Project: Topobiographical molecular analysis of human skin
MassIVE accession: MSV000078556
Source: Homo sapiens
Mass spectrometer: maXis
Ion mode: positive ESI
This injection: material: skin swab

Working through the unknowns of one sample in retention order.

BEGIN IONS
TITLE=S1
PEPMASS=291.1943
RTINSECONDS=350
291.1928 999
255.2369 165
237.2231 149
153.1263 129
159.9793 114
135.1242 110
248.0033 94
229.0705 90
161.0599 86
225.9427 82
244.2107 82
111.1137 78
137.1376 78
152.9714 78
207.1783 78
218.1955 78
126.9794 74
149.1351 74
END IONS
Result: Best ion formula, uncertain: C16H28NaO3+. Another ion of the same compound would help confirm this.

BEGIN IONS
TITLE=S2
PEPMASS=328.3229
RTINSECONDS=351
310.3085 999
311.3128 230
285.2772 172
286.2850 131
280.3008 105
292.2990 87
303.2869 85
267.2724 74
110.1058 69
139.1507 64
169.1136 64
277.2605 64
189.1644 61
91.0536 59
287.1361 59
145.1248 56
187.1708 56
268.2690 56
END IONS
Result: Best ion formula, uncertain: C20H42NO2+. Estimated probability 0.84.
Peaks:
  m/z 91.0536 C7H7+
  m/z 280.3008 C19H38N+
  m/z 285.2772 C18H37O2+
  m/z 292.2990 C20H38N+
  m/z 310.3085 C20H40NO+

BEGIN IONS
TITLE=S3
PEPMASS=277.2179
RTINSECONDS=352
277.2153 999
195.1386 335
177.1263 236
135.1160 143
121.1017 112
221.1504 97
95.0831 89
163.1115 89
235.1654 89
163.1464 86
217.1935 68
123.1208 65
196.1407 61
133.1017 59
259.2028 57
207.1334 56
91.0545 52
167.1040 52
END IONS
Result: Best ion formula, uncertain: C18H29O2+. Estimated probability 0.80.
Peaks:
  m/z 91.0545 C7H7+
  m/z 121.1017 C9H13+
  m/z 133.1017 C10H13+
  m/z 135.1160 C10H15+
  m/z 163.1115 C11H15O+
  m/z 163.1464 C12H19+
  m/z 167.1040 C10H15O2+
  m/z 177.1263 C12H17O+
  m/z 195.1386 C12H19O2+
  m/z 217.1935 C16H25+
  m/z 221.1504 C14H21O2+
  m/z 235.1654 C15H23O2+
  m/z 259.2028 C18H27O+
  m/z 277.2153 C18H29O2+ (precursor)

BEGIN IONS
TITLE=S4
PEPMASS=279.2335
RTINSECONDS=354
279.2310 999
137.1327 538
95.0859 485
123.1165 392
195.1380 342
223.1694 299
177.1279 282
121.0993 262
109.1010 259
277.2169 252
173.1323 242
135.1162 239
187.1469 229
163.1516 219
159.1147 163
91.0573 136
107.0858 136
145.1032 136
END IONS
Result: Composition C18H31O2+; not identified further. Estimated probability 1.00.
Peaks:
  m/z 95.0859 C7H11+
  m/z 107.0858 C8H11+
  m/z 109.1010 C8H13+
  m/z 121.0993 C9H13+
  m/z 123.1165 C9H15+
  m/z 135.1162 C10H15+
  m/z 137.1327 C10H17+
  m/z 177.1279 C12H17O+
  m/z 195.1380 C12H19O2+
  m/z 223.1694 C14H23O2+
  m/z 279.2310 C18H31O2+ (precursor)

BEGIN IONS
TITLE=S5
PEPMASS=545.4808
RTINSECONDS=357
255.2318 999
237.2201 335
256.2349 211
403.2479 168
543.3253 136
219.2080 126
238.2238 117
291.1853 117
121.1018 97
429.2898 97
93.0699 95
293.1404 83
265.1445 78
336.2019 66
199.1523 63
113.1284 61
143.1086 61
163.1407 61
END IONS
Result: Best ion formula, uncertain: C32H65O6+. This scan alone may not settle the call. Estimated probability 0.87.
Peaks:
  m/z 93.0699 C7H9+
  m/z 121.1018 C9H13+
  m/z 219.2080 C16H27+
  m/z 237.2201 C16H29O+
  m/z 255.2318 C16H31O2+

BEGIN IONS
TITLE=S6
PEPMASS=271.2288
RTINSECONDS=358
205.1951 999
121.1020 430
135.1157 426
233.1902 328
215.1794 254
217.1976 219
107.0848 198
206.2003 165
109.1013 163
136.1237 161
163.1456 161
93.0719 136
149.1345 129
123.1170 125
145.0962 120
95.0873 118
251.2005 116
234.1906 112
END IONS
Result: Best ion formula, uncertain: C16H31O3+. Estimated probability 0.78.
Peaks:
  m/z 107.0848 C8H11+
  m/z 109.1013 C8H13+
  m/z 121.1020 C9H13+
  m/z 123.1170 C9H15+
  m/z 135.1157 C10H15+
  m/z 205.1951 C15H25+

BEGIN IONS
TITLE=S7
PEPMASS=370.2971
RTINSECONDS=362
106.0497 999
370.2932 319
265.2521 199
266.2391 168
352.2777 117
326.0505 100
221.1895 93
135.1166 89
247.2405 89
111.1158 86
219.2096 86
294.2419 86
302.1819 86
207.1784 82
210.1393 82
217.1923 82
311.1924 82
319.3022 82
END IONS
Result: Best ion formula, uncertain: C21H40NO4+. Estimated probability 0.84.
Peaks:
  m/z 106.0497 C3H8NO3+
  m/z 111.1158 C8H15+
  m/z 135.1166 C10H15+
  m/z 219.2096 C16H27+
  m/z 221.1895 C15H25O+
  m/z 247.2405 C18H31+
  m/z 265.2521 C18H33O+
  m/z 294.2419 C18H32NO2+
  m/z 370.2932 C21H40NO4+ (precursor)

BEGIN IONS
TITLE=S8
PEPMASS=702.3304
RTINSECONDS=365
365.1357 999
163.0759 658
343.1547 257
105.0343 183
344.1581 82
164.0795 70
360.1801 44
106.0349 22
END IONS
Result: Best ion formula, uncertain: C40H48NO10+. Another ion of the same compound would help confirm this. Estimated probability 0.60.
Peaks:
  m/z 105.0343 C7H5O+
  m/z 163.0759 C10H11O2+
  m/z 365.1357 C22H21O5+

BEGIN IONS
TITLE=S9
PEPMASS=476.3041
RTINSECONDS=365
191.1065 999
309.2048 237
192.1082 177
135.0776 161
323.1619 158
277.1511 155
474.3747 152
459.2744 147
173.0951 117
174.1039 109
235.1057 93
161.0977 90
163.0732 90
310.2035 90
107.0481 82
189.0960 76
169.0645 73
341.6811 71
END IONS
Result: Best ion formula, uncertain: C27H42NO6+. Estimated probability 0.58.
Possible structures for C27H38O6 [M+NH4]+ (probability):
  CCCCOCCOCC(O)COc1ccc(C(C)(C)c2ccc(OCC3CO3)cc2)cc1 (0.20)
  not listed (0.80)
Peaks:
  m/z 107.0481 C7H7O+
  m/z 163.0732 C10H11O2+
  m/z 169.0645 C12H9O+
  m/z 173.0951 C12H13O+
  m/z 191.1065 C12H15O2+
  m/z 309.2048 C18H29O4+
  m/z 459.2744 C27H39O6+

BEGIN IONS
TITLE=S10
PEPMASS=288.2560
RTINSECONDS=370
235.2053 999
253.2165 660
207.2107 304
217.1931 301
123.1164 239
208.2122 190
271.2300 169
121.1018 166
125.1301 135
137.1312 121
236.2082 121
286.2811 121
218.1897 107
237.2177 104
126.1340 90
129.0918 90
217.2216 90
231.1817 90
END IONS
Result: Best ion formula, uncertain: C16H34NO3+. Estimated probability 0.82.
Peaks:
  m/z 121.1018 C9H13+
  m/z 123.1164 C9H15+
  m/z 125.1301 C9H17+
  m/z 129.0918 C7H13O2+
  m/z 137.1312 C10H17+
  m/z 207.2107 C15H27+
  m/z 217.1931 C16H25+
  m/z 218.1897 C15H24N+
  m/z 235.2053 C16H27O+
  m/z 253.2165 C16H29O2+

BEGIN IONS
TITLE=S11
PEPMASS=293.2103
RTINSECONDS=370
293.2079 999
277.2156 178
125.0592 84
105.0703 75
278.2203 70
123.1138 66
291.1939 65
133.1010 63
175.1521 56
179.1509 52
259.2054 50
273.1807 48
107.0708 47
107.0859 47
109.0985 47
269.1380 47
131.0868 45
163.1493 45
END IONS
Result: Best ion formula, uncertain: C18H29O3+. This scan alone may not settle the call.

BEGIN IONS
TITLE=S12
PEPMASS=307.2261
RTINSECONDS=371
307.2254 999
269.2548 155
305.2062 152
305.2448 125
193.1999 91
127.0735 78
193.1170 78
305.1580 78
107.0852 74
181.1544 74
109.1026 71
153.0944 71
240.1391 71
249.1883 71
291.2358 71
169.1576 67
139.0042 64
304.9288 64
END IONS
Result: Best ion formula, uncertain: C19H31O3+. This scan alone may not settle the call.

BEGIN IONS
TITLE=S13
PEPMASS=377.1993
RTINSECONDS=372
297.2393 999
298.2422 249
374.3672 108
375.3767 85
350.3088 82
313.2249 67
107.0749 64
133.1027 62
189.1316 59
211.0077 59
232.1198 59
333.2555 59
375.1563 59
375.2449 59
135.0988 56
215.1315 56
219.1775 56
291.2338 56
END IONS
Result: Likely formula C16H34O6S ([M+Na]+, ion C16H34NaO6S+). This scan alone may not settle the call. Estimated probability 0.70.
Possible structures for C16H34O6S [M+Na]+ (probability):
  2-(2-dodecoxyethoxy)ethyl hydrogen sulfate, CCCCCCCCCCCCOCCOCCOS(=O)(=O)O (0.29)
  not listed (0.71)
Peaks:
  m/z 133.1027 C7H17S+
  m/z 189.1316 C10H21OS+
  m/z 219.1775 C12H27OS+
  m/z 297.2393 C16H34NaO3+

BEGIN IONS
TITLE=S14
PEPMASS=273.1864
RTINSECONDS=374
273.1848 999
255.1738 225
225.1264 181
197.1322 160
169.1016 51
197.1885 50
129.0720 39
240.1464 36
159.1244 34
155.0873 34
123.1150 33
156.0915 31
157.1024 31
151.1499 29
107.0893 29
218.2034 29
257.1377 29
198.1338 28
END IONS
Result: [M+H]+ of C18H24O2; best candidate, uncertain: Galaxolidone, CC1COC(=O)c2cc3c(cc21)C(C)(C)C(C)C3(C)C. Estimated probability 0.52.
Possible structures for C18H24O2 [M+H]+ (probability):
  Galaxolidone, CC1COC(=O)c2cc3c(cc21)C(C)(C)C(C)C3(C)C (0.52)
  not listed (0.48)
Peaks:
  m/z 123.1150 C9H15+
  m/z 169.1016 C13H13+
  m/z 197.1322 C15H17+
  m/z 225.1264 C16H17O+
  m/z 255.1738 C18H23O+
  m/z 273.1848 C18H25O2+ (precursor)

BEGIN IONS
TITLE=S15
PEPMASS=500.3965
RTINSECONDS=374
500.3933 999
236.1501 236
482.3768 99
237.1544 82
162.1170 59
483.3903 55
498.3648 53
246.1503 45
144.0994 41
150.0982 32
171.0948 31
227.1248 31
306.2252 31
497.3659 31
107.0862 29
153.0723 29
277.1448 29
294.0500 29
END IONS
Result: Best ion formula, uncertain: C28H54NO6+. Estimated probability 0.63.
Peaks:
  m/z 107.0862 C8H11+
  m/z 144.0994 C7H14NO2+
  m/z 227.1248 C12H19O4+
  m/z 236.1501 C10H22NO5+
  m/z 246.1503 C15H20NO2+
  m/z 306.2252 C15H32NO5+
  m/z 482.3768 C28H52NO5+
  m/z 500.3933 C28H54NO6+ (precursor)

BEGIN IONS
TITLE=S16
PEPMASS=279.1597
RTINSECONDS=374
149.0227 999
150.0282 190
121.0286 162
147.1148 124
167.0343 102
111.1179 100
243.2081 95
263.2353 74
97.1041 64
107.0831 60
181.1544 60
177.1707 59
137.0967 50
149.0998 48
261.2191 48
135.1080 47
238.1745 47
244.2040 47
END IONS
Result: Likely formula C16H22O4 ([M+H]+, ion C16H23O4+). Estimated probability 0.90.
Possible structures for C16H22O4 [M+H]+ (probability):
  Dibutyl phthalate, CCCCOC(=O)c1ccccc1C(=O)OCCCC (0.07)
  Diisobutyl phthalate, CC(C)COC(=O)c1ccccc1C(=O)OCC(C)C (0.06)
  not listed (0.87)
Peaks:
  m/z 107.0831 C8H11+
  m/z 111.1179 C8H15+
  m/z 121.0286 C7H5O2+
  m/z 137.0967 C9H13O+
  m/z 147.1148 C11H15+
  m/z 149.0227 C8H5O3+
  m/z 167.0343 C8H7O4+

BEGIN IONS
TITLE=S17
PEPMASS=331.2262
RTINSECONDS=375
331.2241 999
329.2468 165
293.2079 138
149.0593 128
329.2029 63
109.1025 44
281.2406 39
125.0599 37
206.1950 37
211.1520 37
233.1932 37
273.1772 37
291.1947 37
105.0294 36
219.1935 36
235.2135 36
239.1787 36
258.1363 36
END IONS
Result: Best ion formula, uncertain: C21H31O3+. This scan alone may not settle the call.

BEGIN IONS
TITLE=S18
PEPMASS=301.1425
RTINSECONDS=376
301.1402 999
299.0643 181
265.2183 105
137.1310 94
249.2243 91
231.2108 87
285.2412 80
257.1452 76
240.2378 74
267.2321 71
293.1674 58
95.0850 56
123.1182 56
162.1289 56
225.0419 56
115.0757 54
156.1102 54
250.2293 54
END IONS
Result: Best ion formula, uncertain: C16H22NaO4+. This scan alone may not settle the call.

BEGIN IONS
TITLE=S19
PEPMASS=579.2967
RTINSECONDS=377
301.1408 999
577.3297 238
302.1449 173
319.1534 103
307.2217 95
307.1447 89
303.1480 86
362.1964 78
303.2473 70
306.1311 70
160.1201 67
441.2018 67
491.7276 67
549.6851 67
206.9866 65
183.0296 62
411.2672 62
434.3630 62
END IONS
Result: Best ion formula, uncertain: C32H44NaO8+. This scan alone may not settle the call. Estimated probability 0.75.
Peaks:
  m/z 183.0296 C8H7O5+
  m/z 206.9866 C7H4NaO6+
  m/z 441.2018 C29H29O4+

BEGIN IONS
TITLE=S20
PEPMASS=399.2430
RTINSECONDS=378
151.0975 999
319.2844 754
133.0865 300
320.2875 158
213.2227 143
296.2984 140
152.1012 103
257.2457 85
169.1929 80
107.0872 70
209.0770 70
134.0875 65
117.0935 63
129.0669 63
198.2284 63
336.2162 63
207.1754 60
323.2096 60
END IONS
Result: Likely 2-[2-(2-dodecoxyethoxy)ethoxy]ethyl hydrogen sulfate, CCCCCCCCCCCCOCCOCCOCCOS(=O)(=O)O or a close isomer (C18H38O7S, [M+H]+). Estimated probability 0.71.
Possible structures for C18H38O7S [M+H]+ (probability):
  2-[2-(2-dodecoxyethoxy)ethoxy]ethyl hydrogen sulfate, CCCCCCCCCCCCOCCOCCOCCOS(=O)(=O)O (0.71)
  not listed (0.29)
Peaks:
  m/z 133.0865 C6H13O3+
  m/z 151.0975 C6H15O4+
  m/z 169.1929 C12H25+
  m/z 207.1754 C14H23O+
  m/z 257.2457 C16H33O2+
  m/z 319.2844 C18H39O4+

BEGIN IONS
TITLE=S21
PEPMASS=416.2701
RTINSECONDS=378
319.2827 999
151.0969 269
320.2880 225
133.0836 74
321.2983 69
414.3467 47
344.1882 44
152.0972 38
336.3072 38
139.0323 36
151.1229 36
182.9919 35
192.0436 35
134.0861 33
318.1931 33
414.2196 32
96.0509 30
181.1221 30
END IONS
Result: Likely 2-[2-(2-dodecoxyethoxy)ethoxy]ethyl hydrogen sulfate, CCCCCCCCCCCCOCCOCCOCCOS(=O)(=O)O or a close isomer (C18H38O7S, [M+NH4]+). Estimated probability 0.73.
Possible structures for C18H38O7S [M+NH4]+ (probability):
  2-[2-(2-dodecoxyethoxy)ethoxy]ethyl hydrogen sulfate, CCCCCCCCCCCCOCCOCCOCCOS(=O)(=O)O (0.73)
  not listed (0.27)
Peaks:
  m/z 133.0836 C6H13O3+
  m/z 151.0969 C6H15O4+
  m/z 319.2827 C18H39O4+

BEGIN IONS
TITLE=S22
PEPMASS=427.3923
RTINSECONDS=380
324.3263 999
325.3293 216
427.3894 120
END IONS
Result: Tentatively carboxymethyl-dimethyl-[3-(octadecanoylamino)propyl]azanium, CCCCCCCCCCCCCCCCCC(=O)NCCC[N+](C)(C)CC(=O)[O-] or a related isomer (C25H50N2O3, [M+H]+). Estimated probability 0.69.
Possible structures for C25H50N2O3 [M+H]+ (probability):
  carboxymethyl-dimethyl-[3-(octadecanoylamino)propyl]azanium, CCCCCCCCCCCCCCCCCC(=O)NCCC[N+](C)(C)CC(=O)[O-] (0.69)
  CC(C)CCCCCCCCCCCCCCC(=O)NCCC[N+](C)(C)CC(=O)[O-] (0.06)
  not listed (0.25)
Peaks:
  m/z 324.3263 C21H42NO+
  m/z 427.3894 C25H51N2O3+ (precursor)

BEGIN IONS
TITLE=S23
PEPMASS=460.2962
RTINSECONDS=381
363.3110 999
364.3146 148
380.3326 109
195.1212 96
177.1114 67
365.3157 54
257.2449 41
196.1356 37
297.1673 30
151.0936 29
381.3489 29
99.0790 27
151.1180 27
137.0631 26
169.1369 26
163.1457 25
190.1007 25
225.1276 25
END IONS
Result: Tentatively CCCCCCCCCCCCOCCOCCOCCOCCOS(=O)(=O)O or a related isomer (C20H42O8S, [M+NH4]+). Class: Organic sulfuric acids and derivatives. Estimated probability 0.61.
Possible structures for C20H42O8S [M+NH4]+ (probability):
  CCCCCCCCCCCCOCCOCCOCCOCCOS(=O)(=O)O (0.61)
  not listed (0.39)
Peaks:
  m/z 177.1114 C8H17O4+
  m/z 257.2449 C16H33O2+
  m/z 363.3110 C20H43O5+

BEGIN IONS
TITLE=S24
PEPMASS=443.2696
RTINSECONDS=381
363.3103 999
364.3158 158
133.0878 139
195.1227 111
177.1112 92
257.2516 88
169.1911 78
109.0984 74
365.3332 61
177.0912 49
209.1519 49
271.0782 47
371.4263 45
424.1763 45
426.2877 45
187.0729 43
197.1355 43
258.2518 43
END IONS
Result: Tentatively CCCCCCCCCCCCOCCOCCOCCOCCOS(=O)(=O)O or a related isomer (C20H42O8S, [M+H]+). Class: Organic sulfuric acids and derivatives. This scan alone may not settle the call. Estimated probability 0.67.
Possible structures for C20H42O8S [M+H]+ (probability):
  CCCCCCCCCCCCOCCOCCOCCOCCOS(=O)(=O)O (0.67)
  not listed (0.33)
Peaks:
  m/z 177.0912 C11H13O2+
  m/z 177.1112 C8H17O4+
  m/z 187.0729 C12H11O2+
  m/z 195.1227 C8H19O5+
  m/z 197.1355 C12H21S+
  m/z 209.1519 C13H21O2+
  m/z 363.3103 C20H43O5+

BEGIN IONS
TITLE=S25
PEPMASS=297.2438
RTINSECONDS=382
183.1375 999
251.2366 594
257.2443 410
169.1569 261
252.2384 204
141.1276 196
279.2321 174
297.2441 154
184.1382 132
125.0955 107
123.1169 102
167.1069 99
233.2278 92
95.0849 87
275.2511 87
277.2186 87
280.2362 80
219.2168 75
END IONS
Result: Likely formula C18H32O3 ([M+H]+, ion C18H33O3+). Estimated probability 0.70.
Peaks:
  m/z 95.0849 C7H11+
  m/z 123.1169 C9H15+
  m/z 125.0955 C8H13O+
  m/z 141.1276 C9H17O+
  m/z 167.1069 C10H15O2+
  m/z 169.1569 C11H21O+
  m/z 183.1375 C11H19O2+
  m/z 233.2278 C17H29+
  m/z 251.2366 C17H31O+
  m/z 279.2321 C18H31O2+
  m/z 297.2441 C18H33O3+ (precursor)
